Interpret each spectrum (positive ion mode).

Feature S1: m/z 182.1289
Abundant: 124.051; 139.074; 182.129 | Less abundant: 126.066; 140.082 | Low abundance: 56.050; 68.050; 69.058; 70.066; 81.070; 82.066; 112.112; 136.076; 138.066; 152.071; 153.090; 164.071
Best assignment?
C9H16N3O+; most likely C9H15N3O as [M+H]+. No structure assigned. It comes off at 0.7 min. Energy setting: 57.
Peak assignments: 182.129 precursor; 140.082 C6H10N3O+ (C3H6 lost); 139.074 C6H9N3O+•; 138.066 C6H8N3O+ (C3H8 lost); 136.076 C8H10NO+ (CH6N2 lost); 126.066 C5H8N3O+ (C4H8 lost); 124.051 C5H6N3O+ (C4H10 lost); 112.112 C7H14N+ (C2H2N2O lost); 82.066 C5H8N+; 81.070 C6H9+; 70.066 C4H8N+; 68.050 C4H6N+; 56.050 C3H6N+

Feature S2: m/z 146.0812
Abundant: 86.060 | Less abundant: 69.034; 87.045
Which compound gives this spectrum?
[M+H]+ of C6H11NO3, probably 4-acetamidobutanoate, CC(=O)NCCCC(=O)O. It comes off at 0.7 min. Energy setting: 57.
Peak assignments: 87.045 C4H7O2+ (C2H5NO lost); 86.060 C4H8NO+ (C2H4O2 lost); 69.034 C4H5O+ (C2H7NO2 lost)
Chance of each structure for C6H11NO3 [M+H]+: 4-acetamidobutanoate, CC(=O)NCCCC(=O)O (76%); none of these (24%)

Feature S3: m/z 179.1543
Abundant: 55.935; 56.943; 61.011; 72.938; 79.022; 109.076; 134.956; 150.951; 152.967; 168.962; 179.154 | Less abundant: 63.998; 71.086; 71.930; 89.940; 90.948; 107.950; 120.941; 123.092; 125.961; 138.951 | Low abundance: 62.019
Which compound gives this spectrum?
Tentative composition C11H19N2+. Some main peaks are unassigned, so the spectrum may be mixed. The spectrum may be mixed. It comes off at 0.7 min. Energy setting: 57.

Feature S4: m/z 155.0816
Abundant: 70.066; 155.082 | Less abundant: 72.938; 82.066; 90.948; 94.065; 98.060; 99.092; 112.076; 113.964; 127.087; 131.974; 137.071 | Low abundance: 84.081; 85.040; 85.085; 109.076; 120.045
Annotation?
[M+H]+ of C7H10N2O2; probably Cyclo-prolylglycine, O=C1NCC(=O)N2CCCC12 or a near isomer. It comes off at 0.7 min. Energy setting: 57.
Peak assignments: 155.082 precursor; 137.071 C7H9N2O+ (H2O lost); 127.087 C6H11N2O+ (CO lost); 120.045 C7H6NO+ (H2O + NH3 lost); 112.076 C6H10NO+ (HNCO lost); 109.076 C6H9N2+ (CH2O2 lost); 99.092 C5H11N2+ (C2O2 lost); 98.060 C5H8NO+ (C2H3NO lost); 94.065 C6H8N+ (CH3NO2 lost); 85.040 C3H5N2O+ (C4H6O lost); 84.081 C5H10N+ (C2HNO2 lost); 82.066 C5H8N+ (C2H3NO2 lost); 70.066 C4H8N+ (C3H3NO2 lost)
Chance of each structure for C7H10N2O2 [M+H]+: Cyclo-prolylglycine, O=C1NCC(=O)N2CCCC12 (79%); none of these (21%)

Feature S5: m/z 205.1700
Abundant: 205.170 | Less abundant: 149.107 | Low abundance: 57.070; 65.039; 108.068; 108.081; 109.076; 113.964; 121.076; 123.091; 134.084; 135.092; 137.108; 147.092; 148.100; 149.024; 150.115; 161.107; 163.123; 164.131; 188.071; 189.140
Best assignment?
C13H21N2+; most likely C13H20N2 as [M+H]+. No structure assigned. It comes off at 0.7 min. Energy setting: 57.
Peak assignments: 205.170 precursor; 189.140 C12H17N2+ (CH4 lost); 163.123 C10H15N2+ (C3H6 lost); 161.107 C10H13N2+ (C3H8 lost); 150.115 C9H14N2+•; 149.107 C9H13N2+ (C4H8 lost); 147.092 C9H11N2+ (C4H10 lost); 137.108 C8H13N2+ (C5H8 lost); 135.092 C8H11N2+ (C5H10 lost); 123.091 C7H11N2+ (C6H10 lost); 121.076 C7H9N2+ (C6H12 lost); 109.076 C6H9N2+ (C7H12 lost); 108.081 C7H10N+ (C6H11N lost); 65.039 C5H5+; 57.070 C4H9+

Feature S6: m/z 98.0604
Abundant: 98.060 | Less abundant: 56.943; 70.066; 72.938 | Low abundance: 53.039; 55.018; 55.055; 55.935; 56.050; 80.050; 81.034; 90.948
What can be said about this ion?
The ion is C5H8NO+. Possibly formed in the source. It comes off at 0.7 min. Energy setting: 57.

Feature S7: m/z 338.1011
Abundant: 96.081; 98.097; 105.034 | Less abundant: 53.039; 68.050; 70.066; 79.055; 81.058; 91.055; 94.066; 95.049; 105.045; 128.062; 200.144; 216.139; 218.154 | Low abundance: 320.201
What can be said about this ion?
Low-mass fragments fit 105.045 C6H5N2+, 98.097 C6H12N+, 96.081 C6H10N+, 95.049 C6H7O+, 94.066 C6H8N+, 91.055 C7H7+, 79.055 C6H7+, 70.066 C4H8N+, 68.050 C4H6N+, 53.039 C4H5+. Formula: undetermined. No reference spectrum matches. The spectrum may be mixed. It comes off at 0.8 min. Energy setting: 57.

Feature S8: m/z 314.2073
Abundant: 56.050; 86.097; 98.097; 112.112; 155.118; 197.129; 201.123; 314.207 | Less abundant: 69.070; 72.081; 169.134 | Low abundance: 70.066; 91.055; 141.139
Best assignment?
C15H28N3O4+; most likely C15H27N3O4 as [M+H]+. No structure assigned. Likely class: Carboxylic acids and derivatives. It comes off at 0.8 min. Energy setting: 57.
Peak assignments: 314.207 precursor; 201.123 C9H17N2O3+; 197.129 C10H17N2O2+; 169.134 C9H17N2O+; 155.118 C8H15N2O+; 141.139 C8H17N2+; 112.112 C7H14N+; 98.097 C6H12N+; 91.055 C7H7+; 86.097 C5H12N+; 72.081 C4H10N+; 70.066 C4H8N+; 69.070 C5H9+; 56.050 C3H6N+

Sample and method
Mass spectrometer: Thermo Q Exactive HF hybrid Orbitrap
Treatment: Lobelinehydrochloride
Run type: medium control
Dose: 20 µM
Medium: Brain Heart Infusion
Material: bacterial growth medium
Study: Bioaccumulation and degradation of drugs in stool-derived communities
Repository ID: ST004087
